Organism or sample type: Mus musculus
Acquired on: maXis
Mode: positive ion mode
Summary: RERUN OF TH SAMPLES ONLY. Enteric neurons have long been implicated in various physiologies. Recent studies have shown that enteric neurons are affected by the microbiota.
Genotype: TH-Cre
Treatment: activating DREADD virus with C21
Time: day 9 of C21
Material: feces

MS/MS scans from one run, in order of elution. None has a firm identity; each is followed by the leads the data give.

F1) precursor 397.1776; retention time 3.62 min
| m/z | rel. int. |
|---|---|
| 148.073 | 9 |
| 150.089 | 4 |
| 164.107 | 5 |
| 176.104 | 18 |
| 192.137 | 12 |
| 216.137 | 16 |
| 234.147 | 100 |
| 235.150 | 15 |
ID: Tentative composition C19H29N2O5S+.
Peak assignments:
234.147: C14H20NO2+
216.137: C14H18NO+
192.137: C12H18NO+
150.089: C9H12NO+

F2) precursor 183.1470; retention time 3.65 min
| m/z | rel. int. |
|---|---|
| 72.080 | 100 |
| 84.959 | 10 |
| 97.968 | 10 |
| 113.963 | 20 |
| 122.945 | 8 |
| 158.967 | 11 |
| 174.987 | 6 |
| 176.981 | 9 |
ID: Tentative composition C10H19N2O+.
Peak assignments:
72.080: C4H10N+

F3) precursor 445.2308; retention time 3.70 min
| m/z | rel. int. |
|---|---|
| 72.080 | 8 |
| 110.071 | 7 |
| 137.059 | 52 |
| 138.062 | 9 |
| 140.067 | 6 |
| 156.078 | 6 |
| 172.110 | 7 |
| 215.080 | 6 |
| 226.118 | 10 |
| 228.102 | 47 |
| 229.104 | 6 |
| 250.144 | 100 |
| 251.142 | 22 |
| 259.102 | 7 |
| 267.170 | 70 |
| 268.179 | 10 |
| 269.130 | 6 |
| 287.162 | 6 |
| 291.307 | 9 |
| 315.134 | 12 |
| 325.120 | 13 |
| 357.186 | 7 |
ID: [M+H]+ of C24H32N2O6; best candidate, uncertain: JBIR-94, COc1cc(CCC(=O)NCCCCNC(=O)CCc2ccc(O)c(OC)c2)ccc1O.
Candidates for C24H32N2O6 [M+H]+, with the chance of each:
JBIR-94, COc1cc(CCC(=O)NCCCCNC(=O)CCc2ccc(O)c(OC)c2)ccc1O 0.61
not listed 0.39
Peak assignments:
315.134: C22H19O2+
287.162: C18H23O3+
269.130: C21H17+
268.179: C19H24O+•
251.142: C18H19O+
250.144: C17H18N2+•
215.080: C12H11N2O2+
172.110: C12H14N+
137.059: C8H9O2+
72.080: C4H10N+

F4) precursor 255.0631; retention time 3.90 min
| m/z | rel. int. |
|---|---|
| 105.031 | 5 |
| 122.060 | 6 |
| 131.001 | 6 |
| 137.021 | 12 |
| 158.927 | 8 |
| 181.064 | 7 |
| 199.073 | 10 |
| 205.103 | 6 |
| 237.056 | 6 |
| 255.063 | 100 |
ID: Likely formula C15H10O4 ([M+H]+, ion C15H11O4+).

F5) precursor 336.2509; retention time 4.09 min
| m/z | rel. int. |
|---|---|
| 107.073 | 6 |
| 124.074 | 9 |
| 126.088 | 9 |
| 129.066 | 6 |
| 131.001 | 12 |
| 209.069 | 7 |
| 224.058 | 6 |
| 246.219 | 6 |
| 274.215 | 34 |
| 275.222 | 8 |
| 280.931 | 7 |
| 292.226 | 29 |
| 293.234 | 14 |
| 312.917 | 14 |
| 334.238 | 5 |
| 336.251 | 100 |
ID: Tentative composition C20H34NO3+.

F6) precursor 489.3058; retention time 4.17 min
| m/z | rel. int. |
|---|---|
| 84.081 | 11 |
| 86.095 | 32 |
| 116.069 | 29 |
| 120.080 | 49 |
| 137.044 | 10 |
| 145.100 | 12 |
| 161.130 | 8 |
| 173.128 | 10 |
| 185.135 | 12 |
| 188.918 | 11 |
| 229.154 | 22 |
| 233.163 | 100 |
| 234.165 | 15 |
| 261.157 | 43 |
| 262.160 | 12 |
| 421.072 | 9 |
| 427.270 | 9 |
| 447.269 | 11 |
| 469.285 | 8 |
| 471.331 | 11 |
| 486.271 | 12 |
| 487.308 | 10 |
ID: Tentative composition C26H41N4O5+.
Peak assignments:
447.269: C24H37N3O5+•
261.157: C15H21N2O2+
233.163: C14H21N2O+
145.100: C11H13+
137.044: C5H5N4O+
120.080: C8H10N+
116.069: C5H10NO2+
86.095: C5H12N+
84.081: C5H10N+

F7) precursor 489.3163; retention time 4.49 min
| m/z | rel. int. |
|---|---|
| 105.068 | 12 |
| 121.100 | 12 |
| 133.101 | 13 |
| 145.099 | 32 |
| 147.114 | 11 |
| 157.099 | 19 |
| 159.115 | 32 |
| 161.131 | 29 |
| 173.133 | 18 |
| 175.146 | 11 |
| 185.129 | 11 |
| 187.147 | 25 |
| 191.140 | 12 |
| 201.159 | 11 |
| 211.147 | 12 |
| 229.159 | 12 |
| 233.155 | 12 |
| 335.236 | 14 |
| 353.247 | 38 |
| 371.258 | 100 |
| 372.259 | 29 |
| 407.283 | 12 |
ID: Fragments with one fitting formula: 161.131 C12H17+, 159.115 C12H15+, 121.100 C9H13+, 105.068 C8H9+.

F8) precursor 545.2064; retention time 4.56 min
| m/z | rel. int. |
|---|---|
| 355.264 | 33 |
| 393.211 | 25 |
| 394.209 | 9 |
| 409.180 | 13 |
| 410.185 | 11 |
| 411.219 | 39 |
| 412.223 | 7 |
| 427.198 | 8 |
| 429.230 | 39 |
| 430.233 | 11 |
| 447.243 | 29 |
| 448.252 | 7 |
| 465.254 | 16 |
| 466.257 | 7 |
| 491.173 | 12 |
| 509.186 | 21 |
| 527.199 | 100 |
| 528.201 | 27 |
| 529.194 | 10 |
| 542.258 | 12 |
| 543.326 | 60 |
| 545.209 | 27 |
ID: Precursor loses 3 H2O to 491.173.
